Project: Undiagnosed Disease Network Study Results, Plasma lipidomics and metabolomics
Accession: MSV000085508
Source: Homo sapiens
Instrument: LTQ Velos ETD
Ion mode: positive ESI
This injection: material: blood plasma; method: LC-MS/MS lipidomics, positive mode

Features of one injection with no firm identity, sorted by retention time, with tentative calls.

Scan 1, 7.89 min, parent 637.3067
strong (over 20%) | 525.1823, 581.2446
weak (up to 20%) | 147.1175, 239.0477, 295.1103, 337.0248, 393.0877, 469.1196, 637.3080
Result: Best ion formula, uncertain: C33H51O8P2+. Another ion of the same compound would help confirm this. Confidence 0.66.
Peak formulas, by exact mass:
  637.3080: C33H51O8P2+ (precursor)
  581.2446: C29H43O8P2+ (loss of C4H8)
  525.1823: C25H35O8P2+
  469.1196: C21H27O8P2+
  393.0877: C15H23O8P2+
  337.0248: C11H15O8P2+

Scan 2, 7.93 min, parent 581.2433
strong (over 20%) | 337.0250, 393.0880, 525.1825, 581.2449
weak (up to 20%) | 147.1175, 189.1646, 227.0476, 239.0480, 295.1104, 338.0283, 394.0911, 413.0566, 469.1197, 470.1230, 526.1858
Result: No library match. Formula: undetermined. Mass differences fit C4H8 to 525.1825. Fragments with one fitting formula: 147.1175 C11H15+.

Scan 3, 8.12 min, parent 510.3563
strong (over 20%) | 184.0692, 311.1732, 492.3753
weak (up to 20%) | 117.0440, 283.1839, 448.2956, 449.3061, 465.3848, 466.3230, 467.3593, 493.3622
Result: Best ion formula, uncertain: C25H53NO7P+. This scan alone may not settle the call. Some main peaks are unassigned, so the spectrum may be mixed.

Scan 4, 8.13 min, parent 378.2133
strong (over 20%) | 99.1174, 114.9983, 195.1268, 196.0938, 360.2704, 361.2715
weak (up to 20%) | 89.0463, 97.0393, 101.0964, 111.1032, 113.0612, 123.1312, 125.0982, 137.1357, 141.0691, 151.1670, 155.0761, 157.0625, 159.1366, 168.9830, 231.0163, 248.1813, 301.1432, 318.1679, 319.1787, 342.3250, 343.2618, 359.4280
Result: Best ion formula, uncertain: C17H32NO8+. This scan alone may not settle the call.

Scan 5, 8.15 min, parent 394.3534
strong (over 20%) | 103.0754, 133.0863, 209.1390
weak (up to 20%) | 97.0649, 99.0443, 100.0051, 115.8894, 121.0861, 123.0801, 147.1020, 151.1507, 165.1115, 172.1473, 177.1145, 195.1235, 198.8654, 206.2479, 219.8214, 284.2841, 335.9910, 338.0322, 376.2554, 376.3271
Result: C21H48NO5+; most likely C21H44O5 as [M+NH4]+. No structure assigned. Confidence 0.87.
Peak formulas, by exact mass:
  209.1390: C9H21O5+
  195.1235: C8H19O5+
  147.1020: C7H15O3+
  123.0801: C8H11O+
  121.0861: C5H13O3+
  103.0754: C5H11O2+
  99.0443: C5H7O2+
  97.0649: C6H9O+

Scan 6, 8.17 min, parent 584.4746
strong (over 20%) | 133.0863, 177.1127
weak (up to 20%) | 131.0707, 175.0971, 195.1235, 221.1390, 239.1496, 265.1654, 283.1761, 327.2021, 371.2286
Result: Best ion formula, uncertain: C30H66NO9+. Class: Organooxygen compounds. Confidence 0.66.
Peak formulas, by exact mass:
  371.2286: C16H35O9+
  327.2021: C14H31O8+
  177.1127: C8H17O4+
  133.0863: C6H13O3+
Chance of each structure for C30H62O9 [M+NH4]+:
  47% CCCCCCCCCCCCCCOCCOCCOCCOCCOCCOCCOCCOCCO
  53% none of these

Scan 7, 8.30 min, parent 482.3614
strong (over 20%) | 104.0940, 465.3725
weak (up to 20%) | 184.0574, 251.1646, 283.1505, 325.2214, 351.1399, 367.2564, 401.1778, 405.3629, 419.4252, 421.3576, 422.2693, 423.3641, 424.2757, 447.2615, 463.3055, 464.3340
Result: Best ion formula, uncertain: C24H53NO6P+. This scan alone may not settle the call. Some main peaks are unassigned, so the spectrum may be mixed.

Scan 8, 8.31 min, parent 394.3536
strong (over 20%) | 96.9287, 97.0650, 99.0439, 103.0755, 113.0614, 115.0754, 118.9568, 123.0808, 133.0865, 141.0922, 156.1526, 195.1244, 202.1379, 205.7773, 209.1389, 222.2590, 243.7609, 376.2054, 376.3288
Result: C21H48NO5+; most likely C21H44O5 as [M+NH4]+. No structure assigned. Class: Organooxygen compounds. This scan alone may not settle the call. Confidence 0.86.
Peak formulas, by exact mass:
  209.1389: C9H21O5+
  141.0922: C8H13O2+
  123.0808: C8H11O+
  115.0754: C6H11O2+
  103.0755: C5H11O2+
  99.0439: C5H7O2+
  97.0650: C6H9O+

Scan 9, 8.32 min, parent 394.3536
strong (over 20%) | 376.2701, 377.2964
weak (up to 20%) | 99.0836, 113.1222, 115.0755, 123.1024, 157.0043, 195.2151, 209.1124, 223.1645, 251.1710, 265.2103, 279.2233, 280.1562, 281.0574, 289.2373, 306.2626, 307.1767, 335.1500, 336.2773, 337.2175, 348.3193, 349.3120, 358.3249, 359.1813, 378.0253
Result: Ion formula C21H48NO5+; adduct and structure open. This scan alone may not settle the call. Some main peaks are unassigned, so the spectrum may be mixed.

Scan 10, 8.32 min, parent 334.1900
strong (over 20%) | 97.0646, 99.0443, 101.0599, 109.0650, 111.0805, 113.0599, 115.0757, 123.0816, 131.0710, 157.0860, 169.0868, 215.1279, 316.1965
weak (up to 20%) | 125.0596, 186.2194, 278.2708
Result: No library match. Formula: undetermined. Fragments with one fitting formula: 169.0868 C9H13O3+, 157.0860 C8H13O3+, 131.0710 C6H11O3+, 115.0757 C6H11O2+, 113.0599 C6H9O2+, 111.0805 C7H11O+, 109.0650 C7H9O+, 101.0599 C5H9O2+, 99.0443 C5H7O2+.

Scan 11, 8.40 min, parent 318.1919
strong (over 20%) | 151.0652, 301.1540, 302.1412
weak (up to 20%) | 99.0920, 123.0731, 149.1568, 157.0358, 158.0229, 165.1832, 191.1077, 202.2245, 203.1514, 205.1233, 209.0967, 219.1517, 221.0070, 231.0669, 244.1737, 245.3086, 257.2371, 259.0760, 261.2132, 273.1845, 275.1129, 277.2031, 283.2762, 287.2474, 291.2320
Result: Ion formula C15H28NO6+; adduct and structure open. This scan alone may not settle the call. Some main peaks are unassigned, so the spectrum may be mixed.

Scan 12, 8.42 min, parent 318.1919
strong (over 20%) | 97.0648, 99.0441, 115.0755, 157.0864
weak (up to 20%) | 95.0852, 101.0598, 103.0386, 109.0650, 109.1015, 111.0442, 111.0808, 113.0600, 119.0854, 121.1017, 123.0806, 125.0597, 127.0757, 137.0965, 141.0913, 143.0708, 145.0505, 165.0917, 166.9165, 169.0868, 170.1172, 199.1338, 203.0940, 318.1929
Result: C15H28NO6+; most likely C15H24O6 as [M+NH4]+. No structure assigned. Confidence 0.87.
Peak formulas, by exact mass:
  318.1929: C15H28NO6+ (precursor)
  169.0868: C9H13O3+
  157.0864: C8H13O3+
  145.0505: C6H9O4+
  141.0913: C8H13O2+
  137.0965: C9H13O+
  123.0806: C8H11O+
  115.0755: C6H11O2+
  113.0600: C6H9O2+
  111.0442: C6H7O2+
  109.1015: C8H13+
  109.0650: C7H9O+
  101.0598: C5H9O2+
  99.0441: C5H7O2+
  97.0648: C6H9O+
  95.0852: C7H11+
Chance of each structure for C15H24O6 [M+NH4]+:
  11% CC=COC1C(C2COC(C)(C)O2)OC2OC(C)(C)OC21
  89% none of these

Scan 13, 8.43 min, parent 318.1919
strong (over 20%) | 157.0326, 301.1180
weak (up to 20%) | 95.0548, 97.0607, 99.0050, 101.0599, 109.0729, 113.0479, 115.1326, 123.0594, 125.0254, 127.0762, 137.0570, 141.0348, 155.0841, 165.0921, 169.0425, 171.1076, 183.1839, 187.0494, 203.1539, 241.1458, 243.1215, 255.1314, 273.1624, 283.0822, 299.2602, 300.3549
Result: Ion formula C15H28NO6+; adduct and structure open. This scan alone may not settle the call. Some main peaks are unassigned, so the spectrum may be mixed.

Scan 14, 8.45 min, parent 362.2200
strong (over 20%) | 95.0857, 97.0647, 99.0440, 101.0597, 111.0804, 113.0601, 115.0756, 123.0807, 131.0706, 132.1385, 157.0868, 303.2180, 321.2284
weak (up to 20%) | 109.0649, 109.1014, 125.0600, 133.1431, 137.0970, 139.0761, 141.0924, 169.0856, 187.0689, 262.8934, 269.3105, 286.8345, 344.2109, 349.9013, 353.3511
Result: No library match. Formula: undetermined. Fragments with one fitting formula: 157.0868 C8H13O3+, 139.0761 C8H11O2+, 137.0970 C9H13O+, 132.1385 C7H18NO+, 131.0706 C6H11O3+, 125.0600 C7H9O2+, 123.0807 C8H11O+, 115.0756 C6H11O2+, 113.0601 C6H9O2+, 111.0804 C7H11O+, 109.1014 C8H13+, 109.0649 C7H9O+, 101.0597 C5H9O2+, 99.0440 C5H7O2+, 97.0647 C6H9O+, 95.0857 C7H11+.

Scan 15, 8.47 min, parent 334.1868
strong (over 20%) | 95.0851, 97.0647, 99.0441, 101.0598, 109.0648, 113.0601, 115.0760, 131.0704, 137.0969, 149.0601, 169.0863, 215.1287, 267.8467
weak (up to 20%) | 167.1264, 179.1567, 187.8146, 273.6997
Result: Best ion formula, uncertain: C15H28NO7+. This spectrum alone may not be enough to confirm it. Confidence 0.78.
Peak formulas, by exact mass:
  215.1287: C11H19O4+
  169.0863: C9H13O3+
  149.0601: C9H9O2+
  137.0969: C9H13O+
  131.0704: C6H11O3+
  115.0760: C6H11O2+
  113.0601: C6H9O2+
  109.0648: C7H9O+
  101.0598: C5H9O2+
  99.0441: C5H7O2+
  97.0647: C6H9O+
  95.0851: C7H11+

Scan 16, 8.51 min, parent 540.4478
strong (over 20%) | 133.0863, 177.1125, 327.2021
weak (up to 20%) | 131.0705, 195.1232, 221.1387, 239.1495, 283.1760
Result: [M+NH4]+ of C28H58O8; a weak lead is CCCCCCCCCCCCCCOCCOCCOCCOCCOCCOCCOCCO or something close to it. Confidence 0.51.
Peak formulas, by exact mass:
  327.2021: C14H31O8+
  283.1760: C12H27O7+
  239.1495: C10H23O6+
Chance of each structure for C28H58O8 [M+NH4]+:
  51% CCCCCCCCCCCCCCOCCOCCOCCOCCOCCOCCOCCO
  3% CCCCCCCCCCCCC(C)OCCOCCOCCOCCOCCOCCOCCO (in silico)
  46% none of these

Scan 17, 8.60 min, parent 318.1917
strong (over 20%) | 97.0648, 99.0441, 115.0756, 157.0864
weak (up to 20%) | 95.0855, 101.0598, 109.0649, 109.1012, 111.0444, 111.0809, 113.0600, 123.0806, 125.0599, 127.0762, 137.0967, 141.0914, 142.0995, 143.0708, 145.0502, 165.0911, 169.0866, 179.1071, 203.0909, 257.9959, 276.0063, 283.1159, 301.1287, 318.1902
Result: C15H28NO6+; most likely C15H24O6 as [M+NH4]+. No structure assigned. Confidence 0.87.
Peak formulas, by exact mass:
  318.1902: C15H28NO6+ (precursor)
  169.0866: C9H13O3+
  157.0864: C8H13O3+
  145.0502: C6H9O4+
  141.0914: C8H13O2+
  137.0967: C9H13O+
  125.0599: C7H9O2+
  123.0806: C8H11O+
  115.0756: C6H11O2+
  113.0600: C6H9O2+
  111.0444: C6H7O2+
  109.1012: C8H13+
  109.0649: C7H9O+
  101.0598: C5H9O2+
  99.0441: C5H7O2+
  97.0648: C6H9O+
  95.0855: C7H11+
Chance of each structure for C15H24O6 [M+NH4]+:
  11% CC=COC1C(C2COC(C)(C)O2)OC2OC(C)(C)OC21
  89% none of these

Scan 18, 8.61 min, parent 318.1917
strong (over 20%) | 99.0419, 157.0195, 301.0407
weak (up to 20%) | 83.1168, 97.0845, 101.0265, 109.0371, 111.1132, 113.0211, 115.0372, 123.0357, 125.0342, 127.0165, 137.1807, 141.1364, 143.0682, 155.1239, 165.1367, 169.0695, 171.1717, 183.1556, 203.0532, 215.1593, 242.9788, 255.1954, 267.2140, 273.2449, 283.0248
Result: Ion formula C15H28NO6+; adduct and structure open. This scan alone may not settle the call. Some main peaks are unassigned, so the spectrum may be mixed.

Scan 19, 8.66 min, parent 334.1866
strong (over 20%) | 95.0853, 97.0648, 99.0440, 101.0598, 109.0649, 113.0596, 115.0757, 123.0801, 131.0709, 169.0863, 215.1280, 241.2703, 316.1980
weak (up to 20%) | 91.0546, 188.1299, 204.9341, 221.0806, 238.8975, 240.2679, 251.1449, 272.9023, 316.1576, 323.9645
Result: C15H28NO7+; most likely C15H24O7 as [M+NH4]+. No structure assigned. This scan alone may not settle the call. Confidence 0.75.
Peak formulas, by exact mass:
  221.0806: C12H13O4+
  215.1280: C11H19O4+
  169.0863: C9H13O3+
  131.0709: C6H11O3+
  123.0801: C8H11O+
  115.0757: C6H11O2+
  113.0596: C6H9O2+
  109.0649: C7H9O+
  101.0598: C5H9O2+
  99.0440: C5H7O2+
  97.0648: C6H9O+
  95.0853: C7H11+
  91.0546: C7H7+
